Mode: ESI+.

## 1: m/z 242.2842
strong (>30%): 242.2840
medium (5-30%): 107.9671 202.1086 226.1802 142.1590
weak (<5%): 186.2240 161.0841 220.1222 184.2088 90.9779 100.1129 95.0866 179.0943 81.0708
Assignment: Best ion formula, uncertain: C16H36N+. Elutes at 436 s.

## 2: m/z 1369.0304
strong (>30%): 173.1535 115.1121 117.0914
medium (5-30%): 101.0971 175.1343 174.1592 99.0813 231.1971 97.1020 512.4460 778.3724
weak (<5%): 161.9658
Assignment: Fragments with one fitting formula: 117.0914 C6H13O2+, 115.1121 C7H15O+, 99.0813 C6H11O+, 97.1020 C7H13+. Elutes at 438 s.

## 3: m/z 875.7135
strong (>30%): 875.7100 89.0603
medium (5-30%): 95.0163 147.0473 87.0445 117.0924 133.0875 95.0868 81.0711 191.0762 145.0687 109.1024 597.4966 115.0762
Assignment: Best ion formula, uncertain: C55H96NaO6+. Elutes at 440 s.

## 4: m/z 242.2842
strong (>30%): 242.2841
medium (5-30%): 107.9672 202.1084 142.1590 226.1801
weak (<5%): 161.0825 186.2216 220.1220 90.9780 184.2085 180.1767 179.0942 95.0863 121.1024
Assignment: Best ion formula, uncertain: C16H36N+. Elutes at 442 s.

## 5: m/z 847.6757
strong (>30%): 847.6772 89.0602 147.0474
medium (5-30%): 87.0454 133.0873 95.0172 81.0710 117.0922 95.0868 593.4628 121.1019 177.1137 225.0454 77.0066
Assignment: Best ion formula, uncertain: C53H92NaO6+. This ion alone may not settle the call. Elutes at 445 s.

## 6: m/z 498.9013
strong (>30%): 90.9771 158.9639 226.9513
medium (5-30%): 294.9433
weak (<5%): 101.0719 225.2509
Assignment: Probably not a sample metabolite as such: salt cluster ion, C7H3O10F6Na6+. Elutes at 446 s.

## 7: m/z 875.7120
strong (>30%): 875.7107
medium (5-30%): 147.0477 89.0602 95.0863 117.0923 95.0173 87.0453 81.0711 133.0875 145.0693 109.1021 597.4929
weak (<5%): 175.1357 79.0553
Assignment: Best ion formula, uncertain: C55H96NaO6+. Elutes at 446 s.

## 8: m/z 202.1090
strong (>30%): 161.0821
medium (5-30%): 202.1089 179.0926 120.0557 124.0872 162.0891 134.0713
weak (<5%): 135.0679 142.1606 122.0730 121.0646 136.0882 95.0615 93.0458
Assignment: Best ion formula, uncertain: C10H12N5+. This ion alone may not settle the call. Elutes at 447 s.
Peak assignments: 120.0557 C6H6N3+ | 124.0872 C6H10N3+ | 134.0713 C7H8N3+ | 161.0821 C8H9N4+ | 202.1089 precursor

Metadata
Listed for the study as a whole: Homo sapiens, environmental samples
Instrument: Orbitrap (Q-Exactive)
Study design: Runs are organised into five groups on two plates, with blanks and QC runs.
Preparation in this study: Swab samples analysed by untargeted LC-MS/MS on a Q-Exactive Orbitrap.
Material: swab
